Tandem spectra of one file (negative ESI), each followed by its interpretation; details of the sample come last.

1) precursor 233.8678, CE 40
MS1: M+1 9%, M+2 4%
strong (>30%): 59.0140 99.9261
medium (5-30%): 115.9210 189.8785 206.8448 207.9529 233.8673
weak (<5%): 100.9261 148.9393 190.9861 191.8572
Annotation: Reads as inorganic or metal-containing ion. Confidence 0.80. Retention 3.0 min.

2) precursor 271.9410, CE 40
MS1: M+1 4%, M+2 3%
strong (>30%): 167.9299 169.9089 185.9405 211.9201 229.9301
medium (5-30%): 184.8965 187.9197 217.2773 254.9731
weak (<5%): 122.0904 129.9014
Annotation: Reads as inorganic or metal-containing ion. Confidence 0.80. Retention 2.9 min.

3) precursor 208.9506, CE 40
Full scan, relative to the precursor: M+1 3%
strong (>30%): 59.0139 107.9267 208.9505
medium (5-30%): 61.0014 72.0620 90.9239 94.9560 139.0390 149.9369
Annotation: Reads as inorganic or metal-containing ion. Confidence 0.80. Retention 2.9 min.

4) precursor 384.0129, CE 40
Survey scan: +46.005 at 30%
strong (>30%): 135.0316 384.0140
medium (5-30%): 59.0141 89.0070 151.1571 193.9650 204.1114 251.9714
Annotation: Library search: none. No confident formula. Precursor loses C5H8O4 to 251.9714. Retention 3.0 min.

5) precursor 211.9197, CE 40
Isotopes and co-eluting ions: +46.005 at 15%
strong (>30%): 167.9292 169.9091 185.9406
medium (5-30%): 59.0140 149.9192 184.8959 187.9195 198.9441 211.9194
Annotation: Reads as inorganic or metal-containing ion. Confidence 0.80. Retention 2.9 min.

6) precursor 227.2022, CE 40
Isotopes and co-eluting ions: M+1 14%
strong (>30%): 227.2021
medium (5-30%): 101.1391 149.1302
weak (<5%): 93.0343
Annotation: C14H27O2-; most likely C14H28O2 as [M-H]-. No structure assigned. Retention 2.9 min.

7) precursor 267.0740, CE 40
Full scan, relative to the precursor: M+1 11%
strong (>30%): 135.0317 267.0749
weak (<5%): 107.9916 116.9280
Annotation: Tentatively Inosine, O=c1nc[nH]c2c1ncn2C1OC(CO)C(O)C1O or a related isomer (C10H12N4O5, [M-H]-). Confidence 0.52. Retention 2.9 min.
Possible structures for C10H12N4O5 [M-H]- (probability): Inosine, O=c1nc[nH]c2c1ncn2C1OC(CO)C(O)C1O, p=41% | Allopurinol riboside, OCC1OC(n2ncc3c(O)ncnc32)C(O)C1O, p=12% | other, p=47%

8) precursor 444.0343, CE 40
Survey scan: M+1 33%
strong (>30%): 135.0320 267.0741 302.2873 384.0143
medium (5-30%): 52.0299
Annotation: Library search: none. No confident formula. Precursor loses C2H4O2 to 384.0143. Retention 2.9 min.

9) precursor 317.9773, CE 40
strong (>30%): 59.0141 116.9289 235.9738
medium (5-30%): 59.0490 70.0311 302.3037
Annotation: Reads as inorganic or metal-containing ion. Confidence 0.80. Retention 3.0 min.

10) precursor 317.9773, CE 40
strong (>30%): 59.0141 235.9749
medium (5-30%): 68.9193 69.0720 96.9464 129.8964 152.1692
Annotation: Reads as salt cluster ion (C6H11NO8PNaK-). A better scan would help confirm this. Confidence 0.93. Retention 2.8 min.

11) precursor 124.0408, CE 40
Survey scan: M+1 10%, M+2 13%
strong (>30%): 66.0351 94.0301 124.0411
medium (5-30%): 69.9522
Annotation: C6H6NO2-; most likely C6H7NO2 as [M-H]-. No structure assigned. Confidence 0.89. Retention 3.0 min.
Possible structures for C6H7NO2 [M-H]- (probability): 5-(hydroxymethyl)-1H-pyrrole-2-carbaldehyde, O=Cc1ccc(CO)[nH]1, p=10% | 2-hydroxy-1-(1H-pyrrol-2-yl)ethanone, O=C(CO)c1ccc[nH]1 (in silico), p=6% | 6-(hydroxymethyl)pyridin-3-ol, OCc1ccc(O)cn1, p=5% | other, p=79%

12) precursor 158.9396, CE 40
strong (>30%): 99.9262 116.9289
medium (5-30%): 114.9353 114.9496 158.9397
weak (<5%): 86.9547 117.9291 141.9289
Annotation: Reads as inorganic or metal-containing ion. Confidence 0.80. Retention 3.0 min.

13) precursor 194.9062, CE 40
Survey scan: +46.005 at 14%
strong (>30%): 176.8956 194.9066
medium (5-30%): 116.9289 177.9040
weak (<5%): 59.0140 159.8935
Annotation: Reads as inorganic or metal-containing ion. Confidence 0.80. Retention 3.0 min.

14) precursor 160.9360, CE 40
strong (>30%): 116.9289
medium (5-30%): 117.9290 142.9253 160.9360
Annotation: Reads as inorganic or metal-containing ion. Confidence 0.80. Retention 2.9 min.

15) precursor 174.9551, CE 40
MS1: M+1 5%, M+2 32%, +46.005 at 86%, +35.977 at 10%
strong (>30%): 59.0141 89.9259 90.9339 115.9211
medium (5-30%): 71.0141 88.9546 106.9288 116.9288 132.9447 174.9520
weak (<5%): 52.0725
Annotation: Reads as inorganic or metal-containing ion. Confidence 0.80. Retention 2.8 min.

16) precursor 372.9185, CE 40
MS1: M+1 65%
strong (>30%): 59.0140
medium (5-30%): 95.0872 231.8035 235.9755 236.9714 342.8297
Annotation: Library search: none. No confident formula. Retention 3.0 min.

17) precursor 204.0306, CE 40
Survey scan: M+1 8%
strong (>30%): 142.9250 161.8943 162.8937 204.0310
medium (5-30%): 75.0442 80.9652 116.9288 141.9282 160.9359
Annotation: Reads as inorganic or metal-containing ion. Confidence 0.80. Retention 3.0 min.

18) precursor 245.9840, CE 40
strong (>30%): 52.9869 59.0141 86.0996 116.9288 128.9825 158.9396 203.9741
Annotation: Reads as inorganic or metal-containing ion. Confidence 0.80. Retention 3.0 min.

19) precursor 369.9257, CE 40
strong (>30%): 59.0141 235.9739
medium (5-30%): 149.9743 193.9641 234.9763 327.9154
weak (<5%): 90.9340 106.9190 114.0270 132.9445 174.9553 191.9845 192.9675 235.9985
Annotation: Reads as inorganic or metal-containing ion. Confidence 0.80. Retention 2.9 min.

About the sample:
Organism or sample type: Mus musculus
Acquired on: Thermo Q Exactive HF hybrid Orbitrap
Material: anterior cingulate cortex
Genotype: wild type
Strain: FVB129 (wild-type control for FMR1)
Sample: sample source: Anterior Cingulate Cortex; chromatography: Reversed phase; Thermo Hypersil GOLD aQ (100 x 2.1mm,1.9um); treatment: WT
Title: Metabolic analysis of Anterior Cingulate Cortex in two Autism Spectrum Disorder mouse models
